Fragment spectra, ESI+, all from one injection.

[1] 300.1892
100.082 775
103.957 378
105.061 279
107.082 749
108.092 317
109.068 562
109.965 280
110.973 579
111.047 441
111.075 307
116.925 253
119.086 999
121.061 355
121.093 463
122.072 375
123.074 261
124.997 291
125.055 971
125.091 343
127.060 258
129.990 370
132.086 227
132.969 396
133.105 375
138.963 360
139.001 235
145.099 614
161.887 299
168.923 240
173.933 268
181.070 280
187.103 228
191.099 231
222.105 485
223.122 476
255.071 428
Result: Fragments with one fitting formula: 107.082 C3H11N2O2+. No confident formula. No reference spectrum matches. Elutes at 1020 s.

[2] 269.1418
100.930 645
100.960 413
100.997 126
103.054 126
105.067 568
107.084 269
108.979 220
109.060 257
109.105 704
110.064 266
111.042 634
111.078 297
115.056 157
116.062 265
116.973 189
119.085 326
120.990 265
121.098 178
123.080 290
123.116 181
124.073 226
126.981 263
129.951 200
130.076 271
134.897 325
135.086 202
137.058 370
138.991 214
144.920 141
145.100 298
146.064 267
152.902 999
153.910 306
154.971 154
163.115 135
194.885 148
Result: Fragments with one fitting formula: 119.085 C9H11+, 103.054 C8H7+. No confident formula. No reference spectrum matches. Elutes at 1055 s.

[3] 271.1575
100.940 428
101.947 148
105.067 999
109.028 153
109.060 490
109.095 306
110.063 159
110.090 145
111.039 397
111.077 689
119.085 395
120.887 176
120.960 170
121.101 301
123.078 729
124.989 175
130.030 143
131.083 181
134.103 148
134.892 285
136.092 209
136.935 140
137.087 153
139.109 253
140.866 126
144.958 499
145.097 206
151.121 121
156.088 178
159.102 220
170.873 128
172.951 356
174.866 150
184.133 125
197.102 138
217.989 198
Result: Fragments with one fitting formula: 121.101 C9H13+, 119.085 C9H11+. No confident formula. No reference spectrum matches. Elutes at 1056 s.

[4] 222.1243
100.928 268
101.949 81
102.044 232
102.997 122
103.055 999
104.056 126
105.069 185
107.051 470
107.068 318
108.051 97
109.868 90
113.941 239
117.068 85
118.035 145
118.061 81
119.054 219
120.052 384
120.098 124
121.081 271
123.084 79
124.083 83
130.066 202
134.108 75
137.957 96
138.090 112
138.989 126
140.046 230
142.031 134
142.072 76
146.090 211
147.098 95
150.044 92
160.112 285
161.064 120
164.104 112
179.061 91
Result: Fragments with one fitting formula: 160.112 C11H14N+, 140.046 C5H6N3O2+, 103.055 C8H7+. No confident formula. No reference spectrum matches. Elutes at 1057 s.

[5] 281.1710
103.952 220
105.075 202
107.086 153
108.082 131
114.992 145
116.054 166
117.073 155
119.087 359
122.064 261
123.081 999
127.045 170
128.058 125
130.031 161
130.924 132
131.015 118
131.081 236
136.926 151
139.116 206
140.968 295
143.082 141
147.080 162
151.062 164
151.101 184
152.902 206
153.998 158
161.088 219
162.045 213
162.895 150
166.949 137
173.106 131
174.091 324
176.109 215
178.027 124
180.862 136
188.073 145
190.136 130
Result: Fragments with one fitting formula: 151.062 C6H7N4O+, 131.081 C5H11N2O2+. No confident formula. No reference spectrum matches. Elutes at 1064 s.

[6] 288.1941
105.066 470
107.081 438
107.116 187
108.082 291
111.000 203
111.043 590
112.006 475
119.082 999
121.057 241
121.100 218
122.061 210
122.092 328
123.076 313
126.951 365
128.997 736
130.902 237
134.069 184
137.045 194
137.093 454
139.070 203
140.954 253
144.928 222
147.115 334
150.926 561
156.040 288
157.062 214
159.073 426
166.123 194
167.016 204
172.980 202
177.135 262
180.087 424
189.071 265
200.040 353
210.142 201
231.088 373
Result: Fragments with one fitting formula: 166.123 C10H16NO+. No confident formula. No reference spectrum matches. Elutes at 1079 s.

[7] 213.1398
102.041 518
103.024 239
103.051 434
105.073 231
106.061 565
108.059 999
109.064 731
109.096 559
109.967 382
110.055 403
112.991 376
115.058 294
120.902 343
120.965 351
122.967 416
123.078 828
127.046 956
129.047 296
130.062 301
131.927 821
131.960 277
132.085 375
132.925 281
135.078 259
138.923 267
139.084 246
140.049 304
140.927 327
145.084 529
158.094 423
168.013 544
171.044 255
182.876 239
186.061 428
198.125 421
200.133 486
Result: No confident formula. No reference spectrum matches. Elutes at 1082 s.

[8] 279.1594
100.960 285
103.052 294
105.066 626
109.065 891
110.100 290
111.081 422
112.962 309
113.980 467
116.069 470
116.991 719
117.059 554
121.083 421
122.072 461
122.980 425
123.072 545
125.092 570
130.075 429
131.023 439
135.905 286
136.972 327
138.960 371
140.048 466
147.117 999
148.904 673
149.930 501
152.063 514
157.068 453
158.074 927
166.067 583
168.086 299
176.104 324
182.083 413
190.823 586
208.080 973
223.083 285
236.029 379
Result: Losses from the precursor: C5H8O4 to 147.117. Fragments with one fitting formula: 147.117 C11H15+, 122.072 C6H8N3+, 111.081 C7H11O+, 109.065 C7H9O+, 105.066 C3H9N2O2+. No confident formula. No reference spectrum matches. Elutes at 1093 s.

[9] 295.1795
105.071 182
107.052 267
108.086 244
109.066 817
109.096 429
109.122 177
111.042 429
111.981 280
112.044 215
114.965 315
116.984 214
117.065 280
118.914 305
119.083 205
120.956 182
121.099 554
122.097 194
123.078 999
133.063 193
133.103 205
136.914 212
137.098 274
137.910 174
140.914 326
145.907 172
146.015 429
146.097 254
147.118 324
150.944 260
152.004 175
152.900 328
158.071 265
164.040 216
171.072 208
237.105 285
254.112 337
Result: Fragments with one fitting formula: 122.097 C8H12N+, 117.065 C4H9N2O2+. No confident formula. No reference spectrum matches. Elutes at 1101 s.

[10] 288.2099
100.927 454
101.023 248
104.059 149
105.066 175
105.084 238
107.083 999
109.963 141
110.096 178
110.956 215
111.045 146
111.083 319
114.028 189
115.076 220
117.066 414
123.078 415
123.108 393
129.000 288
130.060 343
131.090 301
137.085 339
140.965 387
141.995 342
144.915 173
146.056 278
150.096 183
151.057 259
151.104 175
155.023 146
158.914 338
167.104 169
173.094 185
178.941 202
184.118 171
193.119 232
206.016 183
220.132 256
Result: Fragments with one fitting formula: 110.096 C7H12N+. No confident formula. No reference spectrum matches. Elutes at 1107 s.

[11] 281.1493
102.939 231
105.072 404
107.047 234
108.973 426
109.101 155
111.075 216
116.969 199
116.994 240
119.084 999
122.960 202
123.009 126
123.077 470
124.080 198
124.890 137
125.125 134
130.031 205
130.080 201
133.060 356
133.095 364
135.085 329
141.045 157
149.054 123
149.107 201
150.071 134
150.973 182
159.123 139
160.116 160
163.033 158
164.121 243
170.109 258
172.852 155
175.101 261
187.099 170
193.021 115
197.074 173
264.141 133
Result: Losses from the precursor: C5H8O4 to 149.107. Fragments with one fitting formula: 149.107 C9H13N2+, 109.101 C8H13+. No confident formula. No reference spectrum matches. Elutes at 1161 s.

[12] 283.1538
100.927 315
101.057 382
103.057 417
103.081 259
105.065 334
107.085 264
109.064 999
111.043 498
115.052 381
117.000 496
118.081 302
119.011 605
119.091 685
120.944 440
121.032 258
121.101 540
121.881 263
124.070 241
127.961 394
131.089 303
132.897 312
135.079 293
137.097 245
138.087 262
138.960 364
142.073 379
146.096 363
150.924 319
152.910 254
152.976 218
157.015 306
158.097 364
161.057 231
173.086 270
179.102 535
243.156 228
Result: Tentative composition C15H23O5+. Much of the strong signal is not assigned to this ion. Elutes at 1164 s.

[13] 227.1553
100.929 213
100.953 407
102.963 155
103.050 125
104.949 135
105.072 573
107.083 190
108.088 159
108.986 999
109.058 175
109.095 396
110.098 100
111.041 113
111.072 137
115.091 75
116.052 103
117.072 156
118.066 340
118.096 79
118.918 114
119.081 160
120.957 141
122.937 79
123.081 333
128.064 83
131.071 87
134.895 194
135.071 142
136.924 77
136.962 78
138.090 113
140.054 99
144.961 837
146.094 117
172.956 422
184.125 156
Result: Fragments with one fitting formula: 118.066 C8H8N+. No confident formula. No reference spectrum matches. Elutes at 1169 s.

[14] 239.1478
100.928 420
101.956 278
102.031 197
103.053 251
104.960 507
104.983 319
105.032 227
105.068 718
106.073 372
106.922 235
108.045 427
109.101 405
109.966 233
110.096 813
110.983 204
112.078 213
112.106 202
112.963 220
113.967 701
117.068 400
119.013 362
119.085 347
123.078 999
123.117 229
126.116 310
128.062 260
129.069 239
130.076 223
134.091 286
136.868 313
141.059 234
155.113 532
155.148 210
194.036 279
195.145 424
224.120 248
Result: Fragments with one fitting formula: 119.085 C9H11+, 109.101 C8H13+. No confident formula. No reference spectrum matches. Elutes at 1196 s.

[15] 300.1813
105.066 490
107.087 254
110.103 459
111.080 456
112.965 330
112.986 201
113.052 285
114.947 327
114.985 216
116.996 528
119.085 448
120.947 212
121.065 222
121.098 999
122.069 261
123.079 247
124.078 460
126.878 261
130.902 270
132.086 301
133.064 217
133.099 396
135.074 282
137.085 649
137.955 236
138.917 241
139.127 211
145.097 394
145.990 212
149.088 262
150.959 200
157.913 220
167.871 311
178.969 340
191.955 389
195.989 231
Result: Fragments with one fitting formula: 121.065 C8H9O+, 119.085 C9H11+, 105.066 C3H9N2O2+. No confident formula. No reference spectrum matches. Elutes at 1237 s.

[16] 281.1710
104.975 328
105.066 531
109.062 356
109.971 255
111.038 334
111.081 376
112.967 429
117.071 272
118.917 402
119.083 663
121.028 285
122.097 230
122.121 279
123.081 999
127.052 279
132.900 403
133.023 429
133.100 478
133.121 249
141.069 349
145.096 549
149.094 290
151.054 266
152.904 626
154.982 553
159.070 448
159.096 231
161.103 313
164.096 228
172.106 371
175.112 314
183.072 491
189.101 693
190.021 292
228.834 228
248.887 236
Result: Fragments with one fitting formula: 111.081 C7H11O+, 105.066 C3H9N2O2+. No confident formula. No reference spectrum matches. Elutes at 1254 s.

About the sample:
Acquired on: 6530 QTOF/MS
Run type: blank
Project: sildenafil oral dosing in vivo data at rat, mouse
Keywords: sildenafil, in vivo, oral dosing, rat, mouse
MassIVE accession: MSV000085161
